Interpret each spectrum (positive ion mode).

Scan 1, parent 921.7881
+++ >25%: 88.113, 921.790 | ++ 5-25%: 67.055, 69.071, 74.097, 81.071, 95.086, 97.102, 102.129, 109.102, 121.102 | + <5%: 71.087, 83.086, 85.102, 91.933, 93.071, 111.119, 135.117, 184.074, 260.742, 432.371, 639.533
The ion is C58H106NaO6+. This ion alone may not settle the call. It comes off at 17.0 min.

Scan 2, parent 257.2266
+++ >25%: 147.117 [C11H15+ (loss of C8H14)], 161.133 [C12H17+ (loss of C7H12)], 198.186, 257.227 [C19H29+ (precursor)] | ++ 5-25%: 59.061, 67.055 [C5H7+ (loss of C14H22)], 81.071 [C6H9+ (loss of C13H20)], 93.070 [C7H9+ (loss of C12H20)], 95.086 [C7H11+ (loss of C12H18)], 105.071 [C8H9+ (loss of C11H20)], 107.086 [C8H11+ (loss of C11H18)], 109.102 [C8H13+ (loss of C11H16)], 119.086 [C9H11+ (loss of C10H18)], 121.102 [C9H13+ (loss of C10H16)], 133.102 [C10H13+ (loss of C9H16)], 135.117 [C10H15+ (loss of C9H14)], 149.133 [C11H17+ (loss of C8H12)], 175.149 [C13H19+ (loss of C6H10)], 201.164 [C15H21+ (loss of C4H8)] | + <5%: 69.071 [C5H9+ (loss of C14H20)], 79.055 [C6H7+ (loss of C13H22)], 83.086 [C6H11+ (loss of C13H18)], 91.055 [C7H7+ (loss of C12H22)], 106.066, 123.117 [C9H15+ (loss of C10H14)], 145.101 [C11H13+ (loss of C8H16)], 163.148 [C12H19+ (loss of C7H10)], 187.149 [C14H19+ (loss of C5H10)]
The ion is C19H29+. Confidence 0.97. It comes off at 17.0 min.
Candidates, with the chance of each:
  CC12C=CCC1C1CC=C3CCCCC3(C)C1CC2 as [M+H]+ 0.21
  Androstenol, CC12C=CCC1C1CCC3CC(O)CCC3(C)C1CC2 as [M+H-H2O]+ 0.07
  Androstane-3,17-diol, CC12CCC3C(CCC4CC(O)CCC43C)C1CCC2O as [M+H-2H2O]+ 0.06
  CC12CCCC=C1CCC1C2CCC2(C)C(O)CCC12 as [M+H-H2O]+ 0.04
  something else 0.62

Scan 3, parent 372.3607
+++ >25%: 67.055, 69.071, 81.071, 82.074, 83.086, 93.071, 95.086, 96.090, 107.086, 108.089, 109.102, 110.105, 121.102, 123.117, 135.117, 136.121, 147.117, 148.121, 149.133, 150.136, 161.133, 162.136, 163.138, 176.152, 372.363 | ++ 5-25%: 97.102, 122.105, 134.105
Low-mass fragments fit 123.117 C9H15+, 121.102 C9H13+, 109.102 C8H13+, 107.086 C8H11+, 97.102 C7H13+, 95.086 C7H11+, 93.071 C7H9+, 83.086 C6H11+, 81.071 C6H9+, 69.071 C5H9+, 67.055 C5H7+. No confident formula. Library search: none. It comes off at 17.0 min.

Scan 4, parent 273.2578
+++ >25%: 81.071 [C6H9+ (loss of C14H24)], 95.086 [C7H11+ (loss of C13H22)], 105.070 [C8H9+ (loss of C12H24)], 109.102 [C8H13+ (loss of C12H20)], 119.086 [C9H11+ (loss of C11H22)], 141.001, 147.117 [C11H15+ (loss of C9H18)], 158.027, 161.133 [C12H17+ (loss of C8H16)], 273.258 [C20H33+ (precursor)] | ++ 5-25%: 57.071 [C4H9+], 67.055 [C5H7+], 69.071 [C5H9+], 83.086 [C6H11+ (loss of C14H22)], 91.055 [C7H7+ (loss of C13H26)], 93.071 [C7H9+ (loss of C13H24)], 95.050, 105.045, 107.086 [C8H11+ (loss of C12H22)], 121.102 [C9H13+ (loss of C11H20)], 123.117 [C9H15+ (loss of C11H18)], 133.102 [C10H13+ (loss of C10H20)], 135.117 [C10H15+ (loss of C10H18)], 175.148 [C13H19+ (loss of C7H14)], 189.164 [C14H21+ (loss of C6H12)], 203.180 [C15H23+ (loss of C5H10)], 214.090, 217.195 [C16H25+ (loss of C4H8)]
Tentative composition C20H33+. Confidence 0.74. It comes off at 17.0 min.

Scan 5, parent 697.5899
+++ >25%: 697.591 [C47H78NaO2+ (precursor)] | ++ 5-25%: 329.246 [C20H34NaO2+] | + <5%: 59.061, 69.071 [C5H9+], 81.071 [C6H9+], 89.058, 95.000, 95.086 [C7H11+], 109.102 [C8H13+], 133.102 [C10H13+], 135.118 [C10H15+], 147.118 [C11H15+], 149.134 [C11H17+], 247.183
Ion C47H78NaO2+, likely [M+Na]+ of C47H78O2; structure open. Likely class: Steroids and steroid derivatives. Confidence 0.82. It comes off at 17.0 min.

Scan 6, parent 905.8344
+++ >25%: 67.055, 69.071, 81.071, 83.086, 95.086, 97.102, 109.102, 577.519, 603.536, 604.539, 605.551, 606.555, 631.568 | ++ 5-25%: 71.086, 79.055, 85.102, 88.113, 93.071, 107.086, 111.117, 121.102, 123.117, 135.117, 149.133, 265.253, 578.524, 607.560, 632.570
The ion is C57H110NO6+. Likely class: Glycerolipids. What was isolated is the M+1 isotope of that ion. Confidence 0.97. It comes off at 17.0 min.

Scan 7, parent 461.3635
+++ >25%: 57.071 [C4H9+], 71.086 [C5H11+], 85.102 [C6H13+], 149.024 [C8H5O3+] | ++ 5-25%: 59.061, 91.933, 99.118 [C7H15+] | + <5%: 141.164, 150.027
[M+H]+ of C29H48O4; a weak lead is CC(C)CCCCCCCCOC(=O)c1ccccc1C(=O)OCCCCCCCC(C)C or something close to it. Likely class: Benzene and substituted derivatives. Confidence 0.51. It comes off at 17.0 min.
Candidates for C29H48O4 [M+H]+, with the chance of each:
  CC(C)CCCCCCCCOC(=O)c1ccccc1C(=O)OCCCCCCCC(C)C 0.08
  1-O-decyl 2-O-undecyl benzene-1,2-dicarboxylate, CCCCCCCCCCCOC(=O)c1ccccc1C(=O)OCCCCCCCCCC 0.08
  CC(C)CCCCCCCCCCOC(=O)c1ccccc1C(=O)OCCCCCC(C)C 0.05
  1-O-decyl 2-O-(9-methyldecyl) benzene-1,2-dicarboxylate, CCCCCCCCCCOC(=O)c1ccccc1C(=O)OCCCCCCCCC(C)C 0.04
  2-O-(8-methylnonyl) 1-O-undecyl benzene-1,2-dicarboxylate, CCCCCCCCCCCOC(=O)c1ccccc1C(=O)OCCCCCCCC(C)C 0.03
  something else 0.72

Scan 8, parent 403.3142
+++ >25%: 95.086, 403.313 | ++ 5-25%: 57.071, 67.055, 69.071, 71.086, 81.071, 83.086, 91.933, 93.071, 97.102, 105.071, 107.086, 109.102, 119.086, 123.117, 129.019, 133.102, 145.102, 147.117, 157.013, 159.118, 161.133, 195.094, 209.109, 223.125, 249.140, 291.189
Low-mass fragments fit 159.118 C12H15+, 145.102 C11H13+, 133.102 C10H13+, 119.086 C9H11+, 109.102 C8H13+, 107.086 C8H11+, 105.071 C8H9+, 97.102 C7H13+, 95.086 C7H11+, 93.071 C7H9+, 83.086 C6H11+, 81.071 C6H9+, 71.086 C5H11+, 69.071 C5H9+, 67.055 C5H7+, 57.071 C4H9+. Candidate ion formulas, none certain: C21H43N2O5+ (95% of fragment height). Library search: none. It comes off at 17.0 min.

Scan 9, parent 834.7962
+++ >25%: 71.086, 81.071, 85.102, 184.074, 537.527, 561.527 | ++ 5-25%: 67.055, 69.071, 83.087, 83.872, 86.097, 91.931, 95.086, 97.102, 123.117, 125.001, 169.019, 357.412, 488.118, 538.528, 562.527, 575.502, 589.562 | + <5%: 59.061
Low-mass fragments fit 97.102 C7H13+, 95.086 C7H11+, 86.097 C5H12N+, 85.102 C6H13+, 83.087 C6H11+, 81.071 C6H9+, 71.086 C5H11+, 69.071 C5H9+, 67.055 C5H7+. No confident formula. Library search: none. It comes off at 17.0 min.

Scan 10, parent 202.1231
+++ >25%: 174.092 [C11H12NO+ (loss of C2H4)], 202.123 [C13H16NO+ (precursor)] | + <5%: 81.071 [C6H9+ (loss of C7H7NO)], 93.071 [C7H9+ (loss of C6H7NO)], 95.086 [C7H11+ (loss of C6H5NO)], 102.092, 105.070, 107.086 [C8H11+ (loss of C5H5NO)], 109.102 [C8H13+ (loss of C5H3NO)], 121.102 [C9H13+ (loss of C4H3NO)], 145.089, 147.117 [C11H15+ (loss of C2HNO)], 173.084, 175.095
Ion C13H16NO+, likely [M+H]+ of C13H15NO; structure open. Likely class: Quinolines and derivatives. Confidence 0.84. It comes off at 17.0 min.
Candidates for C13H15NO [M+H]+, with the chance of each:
  6-ethoxy-2,4-dimethylquinoline, CCOc1ccc2nc(C)cc(C)c2c1 0.45
  something else 0.55

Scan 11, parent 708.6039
+++ >25%: 59.061, 81.071 [C6H9+], 95.086 [C7H11+], 159.117 [C12H15+], 367.337 [C27H43+], 399.363, 403.313, 655.603 | ++ 5-25%: 69.071 [C5H9+], 71.086 [C5H11+], 83.086 [C6H11+], 97.102 [C7H13+], 105.071 [C8H9+], 107.086 [C8H11+], 109.102 [C8H13+], 119.086 [C9H11+], 121.102 [C9H13+], 133.102 [C10H13+], 145.102 [C11H13+], 147.117 [C11H15+], 161.133 [C12H17+], 173.133 [C13H17+], 213.165 [C16H21+], 368.340, 400.367, 404.317, 623.580, 656.608
Tentative composition C44H83ClNO3+. Confidence 0.86. It comes off at 17.1 min.

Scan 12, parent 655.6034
+++ >25%: 81.071 [C6H9+], 95.086 [C7H11+], 105.070 [C8H9+], 133.102 [C10H13+], 159.117 [C12H15+], 367.337 [C27H43+], 399.364 [C28H47O+], 655.603 [C44H79O3+ (precursor)] | ++ 5-25%: 67.055 [C5H7+], 69.071 [C5H9+], 71.086 [C5H11+], 83.086 [C6H11+], 91.055 [C7H7+], 93.071 [C7H9+], 97.102 [C7H13+], 107.086 [C8H11+], 109.102 [C8H13+], 119.086 [C9H11+], 121.102 [C9H13+], 131.086 [C10H11+], 135.117 [C10H15+], 145.101 [C11H13+], 147.118 [C11H15+], 161.133 [C12H17+], 173.133 [C13H17+], 199.149 [C15H19+], 213.165 [C16H21+], 368.339
Ion C44H79O3+, likely [M+H]+ of C44H78O3; structure open. Likely class: Steroids and steroid derivatives. Confidence 0.88. It comes off at 17.1 min.

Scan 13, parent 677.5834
+++ >25%: 399.363, 677.585 [C44H78NaO3+ (precursor)] | ++ 5-25%: 81.071 [C6H9+], 91.929, 95.086 [C7H11+], 121.102 [C9H13+], 159.117 [C12H15+], 279.230 [C16H32NaO2+], 400.366 | + <5%: 69.071 [C5H9+], 83.087 [C6H11+], 109.102 [C8H13+], 133.102 [C10H13+], 147.117, 161.133 [C12H17+], 367.336
Tentative composition C44H78NaO3+. Confidence 0.64. It comes off at 17.1 min.

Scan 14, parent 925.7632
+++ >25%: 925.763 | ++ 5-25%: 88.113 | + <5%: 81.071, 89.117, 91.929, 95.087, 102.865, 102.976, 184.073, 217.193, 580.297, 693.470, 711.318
Tentative composition C57H106KO6+. This ion alone may not settle the call. It comes off at 17.1 min.

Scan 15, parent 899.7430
+++ >25%: 601.519 [C39H69O4+], 603.533, 899.747 [C55H104KO6+ (precursor)] | ++ 5-25%: 67.055 [C5H7+], 69.071 [C5H9+], 81.071 [C6H9+], 83.086 [C6H11+], 95.086 [C7H11+], 97.102 [C7H13+], 109.102 [C8H13+], 121.102 [C9H13+], 599.513, 602.524 | + <5%: 79.055 [C6H7+], 91.932, 93.071 [C7H9+], 99.968, 99.973, 107.086 [C8H11+], 123.118 [C9H15+], 135.118 [C10H15+], 156.037, 263.238 [C18H31O+], 326.282, 600.510
Tentative composition C55H104KO6+. It comes off at 17.1 min.

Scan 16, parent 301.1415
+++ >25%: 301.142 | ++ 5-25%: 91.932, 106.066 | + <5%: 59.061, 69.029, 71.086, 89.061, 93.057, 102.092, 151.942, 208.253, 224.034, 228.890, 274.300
Tentative composition C16H22NaO4+. A better scan would help confirm this. It comes off at 17.1 min.

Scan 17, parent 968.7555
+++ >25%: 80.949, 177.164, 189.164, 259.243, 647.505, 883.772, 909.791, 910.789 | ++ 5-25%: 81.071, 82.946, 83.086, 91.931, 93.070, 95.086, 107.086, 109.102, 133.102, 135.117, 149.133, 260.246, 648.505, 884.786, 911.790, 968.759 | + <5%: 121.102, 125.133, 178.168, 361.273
Low-mass fragments fit 149.133 C11H17+, 135.117 C10H15+, 133.102 C10H13+, 109.102 C8H13+, 95.086 C7H11+, 93.070 C7H9+, 83.086 C6H11+, 81.071 C6H9+. No confident formula. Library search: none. It comes off at 17.2 min.

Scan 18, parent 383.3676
+++ >25%: 59.061, 81.071 [C6H9+], 91.931, 95.086 [C7H11+], 103.076, 109.102 [C8H13+], 135.117 [C10H15+], 147.117 [C11H15+], 161.133 [C12H17+], 383.370 [C28H47+ (precursor)] | ++ 5-25%: 57.071 [C4H9+], 59.050, 67.055 [C5H7+], 69.071 [C5H9+], 71.086 [C5H11+], 83.086 [C6H11+], 87.045, 88.113, 93.071 [C7H9+], 97.102 [C7H13+], 105.070 [C8H9+], 107.086 [C8H11+], 121.102 [C9H13+], 123.118 [C9H15+], 149.133 [C11H17+], 175.149 [C13H19+], 247.243 [C18H31+ (loss of C10H16)], 338.343
The ion is C28H47+. Likely class: Steroids and steroid derivatives. A better scan would help confirm this. Confidence 0.97. It comes off at 17.2 min.
Candidates, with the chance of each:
  Campesterol, CC(C)C(C)CCC(C)C1CCC2C3CC=C4CC(O)CCC4(C)C3CCC12C as [M+H-H2O]+ 0.23
  6alpha-hydroxycampestanol, CC(C)C(C)CCC(C)C1CCC2C3CC(O)C4CC(O)CCC4(C)C3CCC12C as [M+H-2H2O]+ 0.03
  something else 0.74

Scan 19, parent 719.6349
+++ >25%: 81.071 [C6H9+], 91.934, 95.086 [C7H11+], 147.117 [C11H15+], 161.133 [C12H17+], 369.352 [C27H45+] | ++ 5-25%: 59.061, 69.071 [C5H9+], 79.055 [C6H7+], 83.086 [C6H11+], 91.928, 105.071 [C8H9+], 107.086 [C8H11+], 109.102 [C8H13+], 111.117 [C8H15+], 121.102 [C9H13+], 123.118 [C9H15+], 135.117 [C10H15+], 149.134 [C11H17+], 175.149 [C13H19+], 184.074, 215.179, 243.211 [C18H27+], 273.257 [C20H33+], 370.355, 417.821 | + <5%: 163.147, 491.066
[M+H]+ of C49H82O3; a weak lead is CCCCCc1oc(CCCCCCCCCCC(=O)OC2CCC3(C)C(=CCC4C3CCC3(C)C(C(C)CCCC(C)C)CCC43)C2)c(C)c1C or something close to it. Likely class: Steroids and steroid derivatives. Confidence 0.51. It comes off at 17.2 min.
Candidates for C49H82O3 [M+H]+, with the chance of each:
  CCCCCc1oc(CCCCCCCCCCC(=O)OC2CCC3(C)C(=CCC4C3CCC3(C)C(C(C)CCCC(C)C)CCC43)C2)c(C)c1C 0.22
  CCCc1oc(CCCCCCCCCCCCC(=O)OC2CCC3(C)C(=CCC4C3CCC3(C)C(C(C)CCCC(C)C)CCC43)C2)c(C)c1C 0.11
  something else 0.67

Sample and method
Sample origin: Homo sapiens
Acquired on: Q-Exactive
Study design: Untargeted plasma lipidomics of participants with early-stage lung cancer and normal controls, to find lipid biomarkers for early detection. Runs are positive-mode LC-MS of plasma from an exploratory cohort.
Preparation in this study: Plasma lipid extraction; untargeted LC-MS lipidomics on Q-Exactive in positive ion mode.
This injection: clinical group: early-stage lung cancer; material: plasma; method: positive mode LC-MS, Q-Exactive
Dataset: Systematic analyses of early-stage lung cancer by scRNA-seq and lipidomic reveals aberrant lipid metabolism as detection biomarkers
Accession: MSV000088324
